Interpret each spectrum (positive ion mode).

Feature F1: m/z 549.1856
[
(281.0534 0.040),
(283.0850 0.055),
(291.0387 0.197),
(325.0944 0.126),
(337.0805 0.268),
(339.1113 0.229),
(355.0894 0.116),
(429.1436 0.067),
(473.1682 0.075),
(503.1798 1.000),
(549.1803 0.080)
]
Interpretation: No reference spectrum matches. Formula candidates: C29H29N2O9+ (97% of fragment height). Precursor loses CH2O2 to 503.1798. Retention 4.0 min.

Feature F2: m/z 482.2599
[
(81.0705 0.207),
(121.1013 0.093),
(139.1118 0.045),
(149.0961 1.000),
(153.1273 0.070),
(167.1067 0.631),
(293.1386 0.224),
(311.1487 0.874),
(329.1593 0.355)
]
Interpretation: C21H40NO11+; most likely C21H36O11 as [M+NH4]+. No structure assigned. A better scan would help confirm this. Retention 4.0 min.

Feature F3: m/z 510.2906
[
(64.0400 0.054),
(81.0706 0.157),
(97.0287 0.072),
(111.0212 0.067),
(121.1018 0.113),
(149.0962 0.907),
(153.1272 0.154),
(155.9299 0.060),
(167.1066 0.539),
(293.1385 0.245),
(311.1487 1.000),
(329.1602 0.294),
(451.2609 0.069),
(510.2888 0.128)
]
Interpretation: Composition C23H44NO11+; not identified further. Likely class: Fatty Acyls. A better scan would help confirm this. Retention 4.0 min.

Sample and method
Species: Salvia apiana
Acquired on: Orbitrap Fusion
Study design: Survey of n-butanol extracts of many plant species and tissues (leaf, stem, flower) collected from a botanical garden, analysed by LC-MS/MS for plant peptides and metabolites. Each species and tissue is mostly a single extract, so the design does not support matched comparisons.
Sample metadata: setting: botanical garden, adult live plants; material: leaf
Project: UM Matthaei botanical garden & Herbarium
Tags: Plant peptides
